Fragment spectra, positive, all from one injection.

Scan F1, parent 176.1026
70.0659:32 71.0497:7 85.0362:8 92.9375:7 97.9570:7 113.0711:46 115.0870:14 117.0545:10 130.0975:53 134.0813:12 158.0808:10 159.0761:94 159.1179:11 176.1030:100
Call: [M+H]+ of C6H13N3O3, probably Citrulline, NC(=O)NCCCC(N)C(=O)O. Class: Carboxylic acids and derivatives. Estimated probability 0.89. RT = 469 s CE 35.
Peaks:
  m/z 70.0659 C4H8N+
  m/z 71.0497 C4H7O+
  m/z 113.0711 C5H9N2O+
  m/z 115.0870 C5H11N2O+
  m/z 117.0545 C5H9O3+
  m/z 130.0975 C5H12N3O+
  m/z 134.0813 C5H12NO3+
  m/z 159.0761 C6H11N2O3+
  m/z 176.1030 C6H14N3O3+ (precursor)
Candidates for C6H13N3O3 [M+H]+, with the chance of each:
  Citrulline, NC(=O)NCCCC(N)C(=O)O (89%)
  something else (11%)

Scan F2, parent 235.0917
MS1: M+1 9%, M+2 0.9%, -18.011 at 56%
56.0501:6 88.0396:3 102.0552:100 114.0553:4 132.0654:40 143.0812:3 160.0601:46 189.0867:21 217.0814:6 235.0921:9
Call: [M+H]+ of C8H14N2O6, probably Ethylenediaminetriacetic acid, O=C(O)CNCCN(CC(=O)O)CC(=O)O. Estimated probability 0.71. RT = 463 s CE 35.
Peaks:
  m/z 56.0501 C3H6N+
  m/z 102.0552 C4H8NO2+
  m/z 114.0553 C5H8NO2+
  m/z 132.0654 C5H10NO3+
  m/z 160.0601 C6H10NO4+
  m/z 189.0867 C7H13N2O4+
  m/z 217.0814 C8H13N2O5+
  m/z 235.0921 C8H15N2O6+ (precursor)
Candidates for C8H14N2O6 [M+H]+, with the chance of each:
  Ethylenediaminetriacetic acid, O=C(O)CNCCN(CC(=O)O)CC(=O)O (71%)
  something else (29%)

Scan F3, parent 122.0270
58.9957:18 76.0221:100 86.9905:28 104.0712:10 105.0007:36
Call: Tentatively Cysteine, NC(CS)C(=O)O (C3H7NO2S, [M+H]+). Class: Carboxylic acids and derivatives. Estimated probability 0.57. RT = 527 s CE 35.
Peaks:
  m/z 58.9957 C2H3S+
  m/z 76.0221 C2H6NS+
  m/z 86.9905 C3H3OS+
  m/z 105.0007 C3H5O2S+
Candidates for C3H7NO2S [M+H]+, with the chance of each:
  Cysteine, NC(CS)C(=O)O (57%)
  something else (43%)

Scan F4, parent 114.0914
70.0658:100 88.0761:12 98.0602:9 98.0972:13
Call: Ion C6H12NO+, likely [M+H]+ of C6H11NO; structure open. Estimated probability 0.81. The spectrum may be mixed. RT = 487 s CE 35.
Peaks:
  m/z 70.0658 C4H8N+
  m/z 88.0761 C4H10NO+
  m/z 98.0602 C5H8NO+
Candidates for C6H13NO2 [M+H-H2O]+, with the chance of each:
  4-(2-Hydroxyethyl)morpholine, OCCN1CCOCC1 (10%)
  something else (90%)

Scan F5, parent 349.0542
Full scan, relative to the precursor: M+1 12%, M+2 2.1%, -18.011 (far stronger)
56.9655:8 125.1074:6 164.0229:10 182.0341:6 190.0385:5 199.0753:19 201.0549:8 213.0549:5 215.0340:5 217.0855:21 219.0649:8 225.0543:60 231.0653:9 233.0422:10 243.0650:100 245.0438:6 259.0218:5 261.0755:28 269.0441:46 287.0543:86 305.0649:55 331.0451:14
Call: Tentatively Inosine-5'-monophosphate, O=c1nc[nH]c2c1ncn2C1OC(COP(=O)(O)O)C(O)C1O or a related isomer (C10H13N4O8P, [M+H]+). A better scan would help confirm this. Estimated probability 0.58. RT = 530 s CE 35.
Peaks:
  m/z 125.1074 C7H13N2+
  m/z 164.0229 C3H7N3O3P+
  m/z 190.0385 C5H9N3O3P+
  m/z 219.0649 C6H12N4O3P+
  m/z 243.0650 C8H12N4O3P+
  m/z 259.0218 C7H8N4O5P+
  m/z 261.0755 C8H14N4O4P+
  m/z 287.0543 C9H12N4O5P+
  m/z 305.0649 C9H14N4O6P+
  m/z 331.0451 C10H12N4O7P+
Candidates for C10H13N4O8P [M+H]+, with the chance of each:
  Inosine-5'-monophosphate, O=c1nc[nH]c2c1ncn2C1OC(COP(=O)(O)O)C(O)C1O (36%)
  something else (64%)

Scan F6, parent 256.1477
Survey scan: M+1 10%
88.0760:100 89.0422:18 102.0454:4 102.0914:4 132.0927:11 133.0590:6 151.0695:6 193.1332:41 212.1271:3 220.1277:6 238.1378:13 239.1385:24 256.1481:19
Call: Losses from the precursor: H2O to 238.1378. Small ions: 88.0760 C4H10NO+. Ranked ion formulas (unconfirmed): C12H22N3OS+ 0.18. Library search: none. RT = 237 s CE 35.

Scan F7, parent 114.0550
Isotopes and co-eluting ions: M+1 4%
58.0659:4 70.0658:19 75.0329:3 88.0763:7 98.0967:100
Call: Best ion formula, uncertain: C5H8NO2+. May be an in-source fragment. Much of the strong signal is not assigned to this ion. RT = 312 s CE 35.

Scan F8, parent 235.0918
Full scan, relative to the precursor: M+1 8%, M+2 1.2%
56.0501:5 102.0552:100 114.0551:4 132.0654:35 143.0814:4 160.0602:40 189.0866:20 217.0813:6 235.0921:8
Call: [M+H]+ of C8H14N2O6, probably Ethylenediaminetriacetic acid, O=C(O)CNCCN(CC(=O)O)CC(=O)O. Estimated probability 0.71. RT = 412 s CE 35.
Peaks:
  m/z 56.0501 C3H6N+
  m/z 102.0552 C4H8NO2+
  m/z 114.0551 C5H8NO2+
  m/z 132.0654 C5H10NO3+
  m/z 160.0602 C6H10NO4+
  m/z 189.0866 C7H13N2O4+
  m/z 217.0813 C8H13N2O5+
  m/z 235.0921 C8H15N2O6+ (precursor)
Candidates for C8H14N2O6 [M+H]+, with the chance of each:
  Ethylenediaminetriacetic acid, O=C(O)CNCCN(CC(=O)O)CC(=O)O (71%)
  something else (29%)

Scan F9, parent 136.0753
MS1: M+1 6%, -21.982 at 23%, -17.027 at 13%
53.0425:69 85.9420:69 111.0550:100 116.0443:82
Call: Best ion formula, uncertain: C8H10NO+. Much of the strong signal is not assigned to this ion. RT = 380 s CE 35.

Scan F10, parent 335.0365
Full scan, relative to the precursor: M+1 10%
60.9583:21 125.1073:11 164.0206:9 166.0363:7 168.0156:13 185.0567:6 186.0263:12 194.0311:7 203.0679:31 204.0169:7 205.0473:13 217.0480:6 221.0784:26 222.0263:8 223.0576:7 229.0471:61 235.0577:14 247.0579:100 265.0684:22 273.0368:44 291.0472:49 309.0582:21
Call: Losses from the precursor: CO2 to 291.0472. Small ions: 125.1073 C7H13N2+. No formula scored well. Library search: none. RT = 530 s CE 35.

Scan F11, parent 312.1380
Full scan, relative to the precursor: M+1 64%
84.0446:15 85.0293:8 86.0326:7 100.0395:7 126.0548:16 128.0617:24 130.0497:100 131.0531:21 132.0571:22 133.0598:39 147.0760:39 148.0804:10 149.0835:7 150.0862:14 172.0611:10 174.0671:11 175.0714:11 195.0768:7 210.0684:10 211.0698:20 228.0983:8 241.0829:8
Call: Losses from the precursor: C6H10O5 to 150.0862. Small ions: 147.0760 C5H11N2O3+, 130.0497 C5H8NO3+, 100.0395 C4H6NO2+, 85.0293 C4H5O2+, 84.0446 C4H6NO+. Possible markers: 84.0446 (glutamate or glutamine fragment). No formula scored well. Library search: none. RT = 442 s CE 35.

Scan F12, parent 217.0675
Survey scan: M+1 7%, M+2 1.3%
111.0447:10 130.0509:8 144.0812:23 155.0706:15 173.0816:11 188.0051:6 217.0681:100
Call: Best ion formula, uncertain: C7H14NaO6+. This spectrum alone may not be enough to confirm it. RT = 266 s CE 35.

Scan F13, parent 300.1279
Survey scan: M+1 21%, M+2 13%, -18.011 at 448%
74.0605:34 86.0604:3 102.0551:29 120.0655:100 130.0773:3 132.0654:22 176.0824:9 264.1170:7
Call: Best ion formula, uncertain: C10H22NO9+. This ion alone may not settle the call. Estimated probability 0.88. RT = 418 s CE 35.
Peaks:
  m/z 74.0605 C3H8NO+
  m/z 102.0551 C4H8NO2+
  m/z 120.0655 C4H10NO3+
  m/z 132.0654 C5H10NO3+

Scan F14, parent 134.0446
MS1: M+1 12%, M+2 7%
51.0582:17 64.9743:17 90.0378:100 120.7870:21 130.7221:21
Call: Best ion formula, uncertain: C4H8NO4+. Much of the strong signal is not assigned to this ion. RT = 497 s CE 35.

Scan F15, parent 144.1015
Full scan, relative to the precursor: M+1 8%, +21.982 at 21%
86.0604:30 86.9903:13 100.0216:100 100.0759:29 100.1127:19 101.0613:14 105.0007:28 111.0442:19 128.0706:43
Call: Composition C7H14NO2+; not identified further. A better scan would help confirm this. Much of the strong signal is not assigned to this ion. RT = 272 s CE 35.

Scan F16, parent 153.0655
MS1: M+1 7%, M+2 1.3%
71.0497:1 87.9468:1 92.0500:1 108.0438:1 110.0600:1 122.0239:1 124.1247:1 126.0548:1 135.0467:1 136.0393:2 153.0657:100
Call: Tentatively N1-Methyl-2-pyridone-5-carboxamide, Cn1cc(C(N)=O)ccc1=O (C7H8N2O2, [M+H]+). Class: Pyridines and derivatives. Estimated probability 0.55. RT = 205 s CE 35.
Peaks:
  m/z 71.0497 C4H7O+
  m/z 92.0500 C6H6N+
  m/z 108.0438 C6H6NO+
  m/z 110.0600 C6H8NO+
  m/z 122.0239 C6H4NO2+
  m/z 126.0548 C6H8NO2+
  m/z 136.0393 C7H6NO2+
  m/z 153.0657 C7H9N2O2+ (precursor)
Candidates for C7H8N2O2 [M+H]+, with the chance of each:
  N1-Methyl-2-pyridone-5-carboxamide, Cn1cc(C(N)=O)ccc1=O (55%)
  something else (45%)

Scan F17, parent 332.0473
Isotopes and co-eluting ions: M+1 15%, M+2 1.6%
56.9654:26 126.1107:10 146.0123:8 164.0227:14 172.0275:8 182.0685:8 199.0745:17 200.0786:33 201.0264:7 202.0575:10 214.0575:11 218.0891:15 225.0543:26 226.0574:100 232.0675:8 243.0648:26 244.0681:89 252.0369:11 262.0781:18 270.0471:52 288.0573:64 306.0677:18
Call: Losses from the precursor: CO2 to 288.0573. No formula scored well. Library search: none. RT = 475 s CE 35.

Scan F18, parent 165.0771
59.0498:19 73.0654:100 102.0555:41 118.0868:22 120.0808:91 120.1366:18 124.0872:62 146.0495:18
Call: Small ions: 120.0808 C8H10N+, 102.0555 C4H8NO2+, 73.0654 C4H9O+, 59.0498 C3H7O+. Possible markers: 120.0808 (phenylalanine immonium). No formula scored well. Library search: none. The spectrum may be mixed. RT = 499 s CE 35.

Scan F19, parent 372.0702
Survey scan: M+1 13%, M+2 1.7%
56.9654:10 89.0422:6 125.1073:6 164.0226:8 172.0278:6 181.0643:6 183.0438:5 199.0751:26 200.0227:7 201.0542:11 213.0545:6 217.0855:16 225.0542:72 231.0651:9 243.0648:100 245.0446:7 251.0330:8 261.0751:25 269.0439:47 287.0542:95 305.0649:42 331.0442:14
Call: Reads as calcium adduct ion (CaC12H18N3O8+). Estimated probability 0.75. RT = 528 s CE 35.

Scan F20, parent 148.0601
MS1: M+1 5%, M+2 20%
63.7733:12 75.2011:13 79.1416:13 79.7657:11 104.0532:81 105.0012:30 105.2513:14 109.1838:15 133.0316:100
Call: Best ion formula, uncertain: C5H10NO4+. Much of the strong signal is not assigned to this ion. RT = 400 s CE 35.

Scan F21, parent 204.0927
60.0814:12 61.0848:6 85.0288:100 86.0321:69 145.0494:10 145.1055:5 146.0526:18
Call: No formula scored well. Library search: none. The spectrum may be mixed. RT = 278 s CE 35.

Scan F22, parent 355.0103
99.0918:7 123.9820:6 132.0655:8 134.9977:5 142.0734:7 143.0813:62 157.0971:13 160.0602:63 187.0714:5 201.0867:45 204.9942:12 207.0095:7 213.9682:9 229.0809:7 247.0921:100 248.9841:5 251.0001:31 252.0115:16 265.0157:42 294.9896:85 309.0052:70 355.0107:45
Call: Losses from the precursor: CH2O2 to 309.0052, C2H4O2 to 294.9896. Small ions: 132.0655 C5H10NO3+, 99.0918 C5H11N2+. No formula scored well. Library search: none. RT = 503 s CE 35.

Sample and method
Species: Mus musculus
Instrument: Thermo Q Exactive Orbitrap
Study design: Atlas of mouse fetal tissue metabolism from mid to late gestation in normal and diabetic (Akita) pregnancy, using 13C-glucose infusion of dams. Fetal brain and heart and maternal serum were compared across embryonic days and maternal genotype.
Sample: genotype: wild type dam; time: embryonic day 18; treatment: 13C-glucose infusion of dam for 3 hours; health: normal pregnancy (euglycemic); material: maternal serum
Data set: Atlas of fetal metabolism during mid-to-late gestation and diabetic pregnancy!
